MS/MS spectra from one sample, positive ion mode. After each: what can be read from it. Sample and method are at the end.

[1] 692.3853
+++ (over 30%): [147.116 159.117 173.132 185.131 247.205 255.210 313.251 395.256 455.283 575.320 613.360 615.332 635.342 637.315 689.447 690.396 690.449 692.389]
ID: Tentative composition C33H58NO14+. A better scan would help confirm this. (p = 0.78). Elutes at 362 s.
Annotated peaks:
  147.116 C11H15+
  159.117 C12H15+
  173.132 C13H17+
  185.131 C14H17+
  247.205 C17H27O+
  255.210 C19H27+
  313.251 C22H33O+
  455.283 C21H43O10+
  575.320 C32H47O9+
  613.360 C32H53O11+
  615.332 C31H51O12+
  692.389 precursor

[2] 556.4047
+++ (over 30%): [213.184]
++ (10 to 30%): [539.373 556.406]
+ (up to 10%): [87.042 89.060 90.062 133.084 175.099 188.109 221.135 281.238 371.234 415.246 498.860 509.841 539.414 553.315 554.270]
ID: C27H58NO10+; most likely C27H54O10 as [M+NH4]+. No structure assigned. A better scan would help confirm this. (p = 0.92). Elutes at 356 s.
Annotated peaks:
  89.060 C4H9O2+
  213.184 C13H25O2+
  556.406 precursor
Chance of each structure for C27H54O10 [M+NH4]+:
  0.17 CCCCCCCCCCC(=O)OCCOCCOCCOCCOCCOCCOCCOCCO (in silico)
  0.83 other

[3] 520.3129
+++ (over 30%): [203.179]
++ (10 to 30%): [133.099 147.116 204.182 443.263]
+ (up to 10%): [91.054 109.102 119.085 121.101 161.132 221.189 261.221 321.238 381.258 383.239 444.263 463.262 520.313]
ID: Tentative composition C25H46NO10+. (p = 0.70). Elutes at 363 s.
Annotated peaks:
  119.085 C9H11+
  121.101 C9H13+
  147.116 C11H15+
  161.132 C12H17+
  203.179 C15H23+
  261.221 C18H29O+
  443.263 C23H39O8+

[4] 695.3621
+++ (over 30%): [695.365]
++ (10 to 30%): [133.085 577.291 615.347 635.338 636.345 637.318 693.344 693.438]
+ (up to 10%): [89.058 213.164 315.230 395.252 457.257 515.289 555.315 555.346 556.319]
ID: Tentative composition C36H55O13+. A better scan would help confirm this. Elutes at 359 s.

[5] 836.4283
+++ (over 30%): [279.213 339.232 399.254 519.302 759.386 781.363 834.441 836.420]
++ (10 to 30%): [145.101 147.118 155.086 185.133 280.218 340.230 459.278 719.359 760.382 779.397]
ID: Tentative composition C39H66NO18+. This ion alone may not settle the call. (p = 0.61). Elutes at 360 s.
Annotated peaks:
  145.101 C11H13+
  155.086 C12H11+
  185.133 C14H17+
  339.232 C23H31O2+
  399.254 C25H35O4+
  459.278 C20H43O11+
  519.302 C22H47O13+
  719.359 C38H55O13+
  759.386 C33H61NO18+•
  760.382 C37H60O16+•
  836.420 precursor

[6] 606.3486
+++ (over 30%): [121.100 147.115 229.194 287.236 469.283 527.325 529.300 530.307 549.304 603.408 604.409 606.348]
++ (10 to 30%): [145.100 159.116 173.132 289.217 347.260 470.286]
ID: Tentative composition C29H52NO12+. A better scan would help confirm this. (p = 0.78). Elutes at 356 s.
Annotated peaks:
  145.100 C11H13+
  159.116 C12H15+
  173.132 C13H17+
  229.194 C17H25+
  287.236 C20H31O+
  289.217 C19H29O2+
  469.283 C28H39NO5+•
  529.300 C27H45O10+
  606.348 precursor

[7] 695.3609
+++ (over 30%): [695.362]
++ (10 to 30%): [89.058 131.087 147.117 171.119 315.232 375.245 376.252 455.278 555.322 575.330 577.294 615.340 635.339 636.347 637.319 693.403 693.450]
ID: Tentative composition C36H55O13+. A better scan would help confirm this. Elutes at 360 s.

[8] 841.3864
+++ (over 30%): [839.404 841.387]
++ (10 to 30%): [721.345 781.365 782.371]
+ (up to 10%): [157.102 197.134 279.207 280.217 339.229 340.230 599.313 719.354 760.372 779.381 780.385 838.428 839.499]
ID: Tentative composition C41H54N8NaO10+. A better scan would help confirm this. (p = 0.79). Elutes at 361 s.
Annotated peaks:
  157.102 C12H13+
  779.381 C40H52N8NaO7+
  841.387 precursor

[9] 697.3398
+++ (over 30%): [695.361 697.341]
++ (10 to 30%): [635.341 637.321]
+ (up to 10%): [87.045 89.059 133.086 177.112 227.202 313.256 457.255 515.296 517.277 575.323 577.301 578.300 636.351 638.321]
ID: Tentative composition C33H54NaO14+. A better scan would help confirm this. (p = 0.81). Elutes at 362 s.
Annotated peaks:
  87.045 C4H7O2+
  89.059 C4H9O2+
  457.255 C25H38NaO6+
  517.277 C27H42NaO8+
  577.301 C31H45O10+
  635.341 C32H52NaO11+
  697.341 precursor

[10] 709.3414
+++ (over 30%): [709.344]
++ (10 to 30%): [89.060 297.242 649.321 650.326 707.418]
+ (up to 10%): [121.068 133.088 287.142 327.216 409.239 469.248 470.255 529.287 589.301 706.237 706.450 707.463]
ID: Tentative composition C34H54NaO14+. A better scan would help confirm this. Elutes at 358 s.

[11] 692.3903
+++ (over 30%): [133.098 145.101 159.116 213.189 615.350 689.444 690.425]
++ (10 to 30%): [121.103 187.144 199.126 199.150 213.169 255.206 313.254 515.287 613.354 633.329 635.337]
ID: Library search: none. No confident formula. Fragments with one fitting formula: 159.116 C12H15+, 145.101 C11H13+. Elutes at 357 s.

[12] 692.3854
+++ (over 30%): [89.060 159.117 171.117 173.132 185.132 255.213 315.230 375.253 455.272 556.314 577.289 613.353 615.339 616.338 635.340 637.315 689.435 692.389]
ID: Tentative composition C33H58NO14+. A better scan would help confirm this. (p = 0.78). Elutes at 363 s.
Annotated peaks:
  89.060 C4H9O2+
  159.117 C12H15+
  171.117 C13H15+
  173.132 C13H17+
  185.132 C14H17+
  315.230 C21H31O2+
  375.253 C23H35O4+
  577.289 C30H43NO10+•
  613.353 C32H53O11+
  615.339 C31H51O12+
  692.389 precursor

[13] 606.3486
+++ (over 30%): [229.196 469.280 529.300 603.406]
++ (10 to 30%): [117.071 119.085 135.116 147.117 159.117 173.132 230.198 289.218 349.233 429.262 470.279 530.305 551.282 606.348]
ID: Tentative composition C29H52NO12+. A better scan would help confirm this. (p = 0.81). Elutes at 357 s.
Annotated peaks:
  117.071 C9H9+
  119.085 C9H11+
  135.116 C10H15+
  147.117 C11H15+
  159.117 C12H15+
  173.132 C13H17+
  229.196 C17H25+
  429.262 C26H37O5+
  469.280 C25H41O8+
  529.300 C27H45O10+
  606.348 precursor

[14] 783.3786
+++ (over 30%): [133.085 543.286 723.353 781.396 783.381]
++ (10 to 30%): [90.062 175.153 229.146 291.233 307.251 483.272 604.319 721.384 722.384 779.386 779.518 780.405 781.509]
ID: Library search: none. No confident formula. Precursor loses C2H4O2 to 723.353. Elutes at 362 s.

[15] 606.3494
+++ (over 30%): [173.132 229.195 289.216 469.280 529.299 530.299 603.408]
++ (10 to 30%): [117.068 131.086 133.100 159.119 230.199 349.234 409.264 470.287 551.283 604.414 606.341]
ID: Tentative composition C29H52NO12+. A better scan would help confirm this. (p = 0.80). Elutes at 358 s.
Annotated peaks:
  131.086 C10H11+
  173.132 C13H17+
  229.195 C17H25+
  289.216 C19H29O2+
  469.280 C25H41O8+
  529.299 C27H45O10+
  606.341 precursor

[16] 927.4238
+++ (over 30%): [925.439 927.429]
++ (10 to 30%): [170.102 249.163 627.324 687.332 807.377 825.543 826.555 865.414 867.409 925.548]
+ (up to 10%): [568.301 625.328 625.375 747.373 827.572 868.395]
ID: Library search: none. No confident formula. Fragments with one fitting formula: 170.102 C6H12N5O+. Elutes at 357 s.

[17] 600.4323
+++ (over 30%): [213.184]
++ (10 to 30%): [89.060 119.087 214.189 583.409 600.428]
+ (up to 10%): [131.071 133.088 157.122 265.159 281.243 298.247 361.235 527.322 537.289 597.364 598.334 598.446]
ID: C29H62NO11+; most likely C29H58O11 as [M+NH4]+. No structure assigned. A better scan would help confirm this. (p = 0.90). Elutes at 356 s.
Annotated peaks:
  89.060 C4H9O2+
  157.122 C9H17O2+
  213.184 C13H25O2+
  265.159 C19H21O+
  600.428 precursor
Chance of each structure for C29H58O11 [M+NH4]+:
  0.17 CCCCCCCCCCC(=O)OCCOCCOCCOCCOCCOCCOCCOCCOCCO (in silico)
  0.83 other

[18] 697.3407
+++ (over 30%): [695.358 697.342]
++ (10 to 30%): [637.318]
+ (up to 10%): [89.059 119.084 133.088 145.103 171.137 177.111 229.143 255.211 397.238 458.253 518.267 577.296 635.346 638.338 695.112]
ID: Tentative composition C33H54NaO14+. A better scan would help confirm this. Elutes at 363 s.

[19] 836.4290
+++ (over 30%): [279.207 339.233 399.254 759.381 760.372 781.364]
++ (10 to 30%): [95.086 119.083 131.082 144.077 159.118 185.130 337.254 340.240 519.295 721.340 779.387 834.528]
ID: Tentative composition C39H66NO18+. This ion alone may not settle the call. (p = 0.57). Elutes at 361 s.
Annotated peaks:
  95.086 C7H11+
  337.254 C24H33O+
  339.233 C23H31O2+
  340.240 C23H32O2+•
  399.254 C25H35O4+
  519.295 C29H43O8+
  721.340 C37H53O14+
  759.381 C37H59O16+
  760.372 C36H58NO16+
  779.387 C36H61NO17+•

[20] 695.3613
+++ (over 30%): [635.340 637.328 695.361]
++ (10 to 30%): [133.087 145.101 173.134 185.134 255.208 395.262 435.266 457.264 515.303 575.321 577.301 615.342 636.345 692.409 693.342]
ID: Tentative composition C36H55O13+. A better scan would help confirm this. Elutes at 361 s.

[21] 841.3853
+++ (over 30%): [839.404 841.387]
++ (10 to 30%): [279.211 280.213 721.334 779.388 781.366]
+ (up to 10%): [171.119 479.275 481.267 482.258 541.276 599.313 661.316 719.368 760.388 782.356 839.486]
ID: Tentative composition C41H54N8NaO10+. A better scan would help confirm this. (p = 0.79). Elutes at 359 s.
Annotated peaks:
  279.211 C21H27+
  280.213 C14H26N5O+
  779.388 C40H52N8NaO7+
  782.356 C40H51N6NaO9+•
  841.387 precursor

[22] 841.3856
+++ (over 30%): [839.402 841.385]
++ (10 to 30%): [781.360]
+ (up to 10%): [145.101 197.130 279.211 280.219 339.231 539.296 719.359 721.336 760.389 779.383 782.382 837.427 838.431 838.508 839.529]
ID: Tentative composition C41H54N8NaO10+. A better scan would help confirm this. (p = 0.79). Elutes at 359 s.
Annotated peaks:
  145.101 C11H13+
  279.211 C21H27+
  280.219 C21H28+•
  339.231 C23H31O2+
  779.383 C40H52N8NaO7+
  781.360 C39H50N8NaO8+
  782.382 C40H53N7NaO8+
  841.385 precursor

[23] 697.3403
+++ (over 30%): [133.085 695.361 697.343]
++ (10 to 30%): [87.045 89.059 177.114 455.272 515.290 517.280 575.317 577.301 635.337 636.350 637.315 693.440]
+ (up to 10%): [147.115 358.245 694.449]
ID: Tentative composition C33H54NaO14+. A better scan would help confirm this. Elutes at 358 s.

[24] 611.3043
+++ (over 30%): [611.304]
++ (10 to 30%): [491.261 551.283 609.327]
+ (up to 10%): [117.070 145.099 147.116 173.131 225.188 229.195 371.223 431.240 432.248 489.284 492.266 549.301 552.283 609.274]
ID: Tentative composition C29H48NaO12+. A better scan would help confirm this. (p = 0.79). Elutes at 357 s.
Annotated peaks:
  117.070 C9H9+
  147.116 C11H15+
  173.131 C13H17+
  229.195 C17H25+
  431.240 C23H36NaO6+
  432.248 C23H37NaO6+•
  549.301 C28H46NaO9+
  611.304 precursor

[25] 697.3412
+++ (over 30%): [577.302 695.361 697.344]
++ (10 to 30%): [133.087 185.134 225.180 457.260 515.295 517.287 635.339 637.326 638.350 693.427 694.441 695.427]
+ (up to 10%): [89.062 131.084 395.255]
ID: Tentative composition C33H54NaO14+. A better scan would help confirm this. Elutes at 357 s.

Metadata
Organism: Homo sapiens
Acquired on: maXis
Study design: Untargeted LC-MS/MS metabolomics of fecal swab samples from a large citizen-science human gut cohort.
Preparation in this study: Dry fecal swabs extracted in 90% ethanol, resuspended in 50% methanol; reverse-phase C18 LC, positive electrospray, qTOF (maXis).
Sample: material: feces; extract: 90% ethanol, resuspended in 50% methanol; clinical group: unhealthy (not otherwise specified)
Study: AmericanGut3K dataset
Keywords: Fecal
Accession: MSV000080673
